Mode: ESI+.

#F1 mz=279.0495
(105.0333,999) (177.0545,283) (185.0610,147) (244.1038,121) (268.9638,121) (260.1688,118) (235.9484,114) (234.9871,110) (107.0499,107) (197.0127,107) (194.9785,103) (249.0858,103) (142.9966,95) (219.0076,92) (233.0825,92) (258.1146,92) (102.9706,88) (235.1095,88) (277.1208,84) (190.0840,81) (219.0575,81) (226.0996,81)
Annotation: Tentative composition C13H11O7+. RT = 1.4 min.
Peak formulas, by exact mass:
- 177.0545 C10H9O3+ (C3H2O4 lost)
- 142.9966 C5H3O5+ (C8H8O2 lost)
- 105.0333 C7H5O+ (C6H6O6 lost)

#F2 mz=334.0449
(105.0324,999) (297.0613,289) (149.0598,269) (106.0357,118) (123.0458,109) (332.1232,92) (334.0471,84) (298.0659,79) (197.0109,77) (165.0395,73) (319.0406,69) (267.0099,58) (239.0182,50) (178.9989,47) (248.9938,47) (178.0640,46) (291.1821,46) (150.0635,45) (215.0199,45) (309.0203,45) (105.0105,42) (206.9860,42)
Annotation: Unknown. RT = 1.4 min

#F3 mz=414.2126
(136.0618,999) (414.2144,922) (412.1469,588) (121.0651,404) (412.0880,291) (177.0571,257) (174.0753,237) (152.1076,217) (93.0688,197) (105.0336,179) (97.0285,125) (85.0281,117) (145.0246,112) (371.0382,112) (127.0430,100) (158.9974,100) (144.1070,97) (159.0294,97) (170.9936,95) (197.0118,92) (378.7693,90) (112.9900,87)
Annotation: Fragments with one fitting formula: 121.0651 C8H9O+, 97.0285 C5H5O2+, 93.0688 C7H9+, 85.0281 C4H5O2+. RT = 1.4 min

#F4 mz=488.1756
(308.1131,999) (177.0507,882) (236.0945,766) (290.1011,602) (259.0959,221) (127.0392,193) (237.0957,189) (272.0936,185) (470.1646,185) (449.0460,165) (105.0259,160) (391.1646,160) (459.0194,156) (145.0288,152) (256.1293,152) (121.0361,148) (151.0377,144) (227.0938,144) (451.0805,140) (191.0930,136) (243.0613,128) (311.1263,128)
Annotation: Tentative composition C21H30NO12+. RT = 1.4 min

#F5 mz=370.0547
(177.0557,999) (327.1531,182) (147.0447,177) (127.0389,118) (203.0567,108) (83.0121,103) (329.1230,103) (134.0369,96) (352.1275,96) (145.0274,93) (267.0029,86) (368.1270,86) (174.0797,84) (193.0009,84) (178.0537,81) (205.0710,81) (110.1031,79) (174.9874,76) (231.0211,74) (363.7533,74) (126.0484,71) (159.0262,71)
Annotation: Fragments with one fitting formula: 127.0389 C6H7O3+, 83.0121 C4H3O2+. RT = 1.4 min

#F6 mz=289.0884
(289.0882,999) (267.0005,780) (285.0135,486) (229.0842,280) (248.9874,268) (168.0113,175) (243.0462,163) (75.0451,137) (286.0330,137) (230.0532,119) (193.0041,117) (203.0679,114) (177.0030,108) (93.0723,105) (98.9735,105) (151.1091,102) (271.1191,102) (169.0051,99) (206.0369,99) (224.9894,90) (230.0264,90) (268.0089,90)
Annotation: Mass differences fit C2H6O to 243.0462. RT = 1.5 min

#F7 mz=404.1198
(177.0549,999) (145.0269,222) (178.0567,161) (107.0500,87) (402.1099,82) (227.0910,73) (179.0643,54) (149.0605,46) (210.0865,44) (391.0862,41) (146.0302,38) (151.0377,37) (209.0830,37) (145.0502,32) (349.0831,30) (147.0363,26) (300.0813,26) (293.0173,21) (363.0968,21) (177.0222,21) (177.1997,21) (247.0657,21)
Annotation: Tentative composition C16H22NO11+. This ion alone may not settle the call. RT = 1.5 min.
Peak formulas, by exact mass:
- 227.0910 C11H15O5+ (C5H7NO6 lost)
- 177.0549 C10H9O3+

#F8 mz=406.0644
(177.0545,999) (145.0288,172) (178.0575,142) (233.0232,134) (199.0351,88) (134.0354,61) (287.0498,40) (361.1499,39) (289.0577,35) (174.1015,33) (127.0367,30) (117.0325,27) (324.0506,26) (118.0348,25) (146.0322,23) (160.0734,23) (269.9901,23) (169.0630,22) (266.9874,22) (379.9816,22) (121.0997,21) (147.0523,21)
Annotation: Tentative formulas, best first: C14H17ClN3O9+, score 0.12. RT = 1.5 min

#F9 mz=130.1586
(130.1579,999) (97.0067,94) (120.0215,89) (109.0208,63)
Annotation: The ion is C8H20N+. RT = 1.5 min

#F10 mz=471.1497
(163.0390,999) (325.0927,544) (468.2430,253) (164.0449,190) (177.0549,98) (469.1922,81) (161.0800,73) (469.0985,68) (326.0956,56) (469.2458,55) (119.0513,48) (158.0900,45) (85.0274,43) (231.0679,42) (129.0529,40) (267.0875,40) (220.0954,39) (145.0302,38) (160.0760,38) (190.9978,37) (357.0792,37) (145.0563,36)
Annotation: Ion C21H27O12+, likely [M+H]+ of C21H26O12; structure open. RT = 1.6 min.
Candidates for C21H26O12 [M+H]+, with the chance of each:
- CC1OC(OCC2OC(Oc3ccc4ccc(=O)oc4c3)C(O)C(O)C2O)C(O)C(O)C1O: 0.37
- CC1OC(OC2C(Oc3ccc4ccc(=O)oc4c3)OC(CO)C(O)C2O)C(O)C(O)C1O: 0.07
- not listed: 0.56
Peak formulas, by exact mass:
- 177.0549 C10H9O3+
- 163.0390 C9H7O3+
- 161.0800 C7H13O4+
- 85.0274 C4H5O2+

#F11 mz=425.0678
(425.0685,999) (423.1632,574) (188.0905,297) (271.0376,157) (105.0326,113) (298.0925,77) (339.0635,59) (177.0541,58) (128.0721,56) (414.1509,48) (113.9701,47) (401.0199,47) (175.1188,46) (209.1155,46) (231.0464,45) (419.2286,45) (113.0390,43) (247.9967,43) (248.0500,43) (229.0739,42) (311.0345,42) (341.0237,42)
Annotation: Tentative composition C16H18NaO12+. This ion alone may not settle the call. RT = 1.6 min

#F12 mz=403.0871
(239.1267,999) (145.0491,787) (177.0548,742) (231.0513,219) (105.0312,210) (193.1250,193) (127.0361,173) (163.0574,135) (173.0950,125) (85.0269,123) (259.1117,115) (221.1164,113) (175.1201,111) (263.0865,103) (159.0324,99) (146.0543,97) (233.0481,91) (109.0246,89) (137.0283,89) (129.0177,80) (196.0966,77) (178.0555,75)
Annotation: Tentative composition C16H19O12+. A better scan would help confirm this. RT = 1.6 min.
Peak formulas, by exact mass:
- 177.0548 C10H9O3+
- 173.0950 C12H13O+
- 145.0491 C6H9O4+
- 129.0177 C5H5O4+

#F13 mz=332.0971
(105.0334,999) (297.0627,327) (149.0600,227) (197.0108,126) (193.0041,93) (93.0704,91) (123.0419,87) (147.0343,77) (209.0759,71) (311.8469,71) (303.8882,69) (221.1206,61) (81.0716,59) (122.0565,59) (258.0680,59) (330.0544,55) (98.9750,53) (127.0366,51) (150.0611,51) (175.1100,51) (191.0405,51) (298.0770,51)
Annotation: Ion C13H18NO9+, likely [M+NH4]+ of C13H14O9; structure open. A better scan would help confirm this. RT = 1.6 min.
Candidates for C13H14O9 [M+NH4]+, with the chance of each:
- 2-benzoyloxy-3,4,5-trihydroxyhexanedioic acid, O=C(OC(C(=O)O)C(O)C(O)C(O)C(=O)O)c1ccccc1: 0.45
- O=C(OC(C(O)C(=O)O)C(O)C(O)C(=O)O)c1ccccc1 (in silico): 0.04
- not listed: 0.51
Peak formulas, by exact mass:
- 149.0600 C9H9O2+ (C4H9NO7 lost)
- 105.0334 C7H5O+
- 93.0704 C7H9+

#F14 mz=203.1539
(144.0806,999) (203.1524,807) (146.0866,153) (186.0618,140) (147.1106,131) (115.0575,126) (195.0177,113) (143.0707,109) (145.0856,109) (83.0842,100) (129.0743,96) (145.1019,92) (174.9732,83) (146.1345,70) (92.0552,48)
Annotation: The ion is C13H19N2+. Likely class: Indoles and derivatives. A better scan would help confirm this. RT = 1.6 min.
Peak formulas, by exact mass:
- 203.1524 C13H19N2+ precursor
- 144.0806 C10H10N+ (C3H9N lost)

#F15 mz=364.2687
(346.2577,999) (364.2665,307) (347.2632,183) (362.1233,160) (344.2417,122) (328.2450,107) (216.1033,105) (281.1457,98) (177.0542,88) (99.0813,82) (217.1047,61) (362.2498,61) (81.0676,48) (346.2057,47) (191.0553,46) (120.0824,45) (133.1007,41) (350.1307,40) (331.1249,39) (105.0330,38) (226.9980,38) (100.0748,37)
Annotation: Ion C18H38NO6+, likely [M+H]+ of C18H37NO6; structure open. A better scan would help confirm this. RT = 1.6 min.
Candidates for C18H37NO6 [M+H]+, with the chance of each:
- OCCCC(O)CCCCCCCCC(O)C1NC(CO)C(O)C1O: 0.10
- OCCCC(O)C(O)CCCCCCCCC1NC(CO)C(O)C1O: 0.04
- OCCCCC(O)CCCCCCCC(O)C1NC(CO)C(O)C1O (in silico): 0.04
- not listed: 0.82
Peak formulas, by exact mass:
- 364.2665 C18H38NO6+ precursor
- 346.2577 C18H36NO5+ (H2O lost)
- 191.0553 C7H11O6+ (C11H27N lost)
- 133.1007 C10H13+

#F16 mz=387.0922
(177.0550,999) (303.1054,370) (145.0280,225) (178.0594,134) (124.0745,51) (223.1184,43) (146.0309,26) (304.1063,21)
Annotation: Ion C16H19O11+, likely [M+H]+ of C16H18O11; structure open. A better scan would help confirm this. RT = 1.7 min.
Candidates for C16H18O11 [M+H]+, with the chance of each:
- O-Feruloylgalactaric acid, COc1cc(C=CC(=O)OC(C(=O)O)C(O)C(O)C(O)C(=O)O)ccc1O: 0.30
- not listed: 0.70
Peak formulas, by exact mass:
- 303.1054 C13H19O8+ (C3O3 lost)
- 177.0550 C10H9O3+
- 145.0280 C9H5O2+

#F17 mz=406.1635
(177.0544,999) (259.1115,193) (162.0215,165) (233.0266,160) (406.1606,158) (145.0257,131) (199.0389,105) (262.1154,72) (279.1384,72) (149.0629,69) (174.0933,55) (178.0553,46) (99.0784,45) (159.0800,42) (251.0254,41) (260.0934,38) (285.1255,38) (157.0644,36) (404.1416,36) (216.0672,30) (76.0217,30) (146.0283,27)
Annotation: Tentative formulas, best first: C16H28N3O7S+, score 0.13. RT = 1.7 min

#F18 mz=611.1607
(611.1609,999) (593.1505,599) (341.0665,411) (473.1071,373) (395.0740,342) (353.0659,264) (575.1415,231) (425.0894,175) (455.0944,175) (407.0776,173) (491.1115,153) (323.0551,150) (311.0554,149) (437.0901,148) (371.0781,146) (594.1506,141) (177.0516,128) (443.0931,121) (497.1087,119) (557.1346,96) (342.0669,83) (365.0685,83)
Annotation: The ion is C27H31O16+. RT = 1.7 min

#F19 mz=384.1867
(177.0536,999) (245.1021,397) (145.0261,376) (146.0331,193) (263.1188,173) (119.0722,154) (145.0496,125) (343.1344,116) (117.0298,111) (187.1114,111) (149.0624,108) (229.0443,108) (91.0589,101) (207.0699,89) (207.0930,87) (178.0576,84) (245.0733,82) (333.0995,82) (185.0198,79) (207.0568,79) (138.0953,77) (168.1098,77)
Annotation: Tentative composition C15H30NO10+. This ion alone may not settle the call. RT = 1.7 min

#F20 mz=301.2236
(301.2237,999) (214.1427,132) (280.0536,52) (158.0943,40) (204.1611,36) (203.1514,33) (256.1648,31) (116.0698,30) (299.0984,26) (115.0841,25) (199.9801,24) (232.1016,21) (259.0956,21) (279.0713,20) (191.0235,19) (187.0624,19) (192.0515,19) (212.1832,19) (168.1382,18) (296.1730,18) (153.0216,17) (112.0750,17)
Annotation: Mass differences fit C2H7N to 256.1648. Fragments with one fitting formula: 168.1382 C10H18NO+, 116.0698 C5H10NO2+. RT = 1.8 min

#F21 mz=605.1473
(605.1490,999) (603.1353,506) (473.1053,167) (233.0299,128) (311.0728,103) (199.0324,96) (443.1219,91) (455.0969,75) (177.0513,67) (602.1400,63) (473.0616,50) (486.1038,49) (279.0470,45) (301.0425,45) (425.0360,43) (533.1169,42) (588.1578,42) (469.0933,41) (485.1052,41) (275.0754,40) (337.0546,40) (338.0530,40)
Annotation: Tentative composition C26H30NaO15+. A better scan would help confirm this. RT = 1.8 min

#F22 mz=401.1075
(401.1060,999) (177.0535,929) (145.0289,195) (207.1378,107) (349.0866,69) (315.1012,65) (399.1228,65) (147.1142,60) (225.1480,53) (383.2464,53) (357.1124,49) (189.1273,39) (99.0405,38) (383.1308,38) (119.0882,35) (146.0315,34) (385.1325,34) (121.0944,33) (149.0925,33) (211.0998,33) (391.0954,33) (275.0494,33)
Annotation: Tentative composition C17H21O11+. RT = 1.8 min.
Candidates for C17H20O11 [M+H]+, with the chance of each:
- COc1cc(C=CC(=O)OC(C(=O)O)C(O)C(OC)C(O)C(=O)O)ccc1O: 0.18
- not listed: 0.82
Peak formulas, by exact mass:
- 401.1060 C17H21O11+ precursor
- 207.1378 C13H19O2+ (C4H2O9 lost)
- 189.1273 C13H17O+
- 177.0535 C10H9O3+
- 145.0289 C9H5O2+

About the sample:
Species: Citrus sinensis
Acquired on: maXis 4G
Preparation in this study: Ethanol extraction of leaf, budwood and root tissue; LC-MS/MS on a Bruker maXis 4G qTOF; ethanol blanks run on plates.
Sample: material: Leaf; strain: Hamlin scion; extract: ethanol
Data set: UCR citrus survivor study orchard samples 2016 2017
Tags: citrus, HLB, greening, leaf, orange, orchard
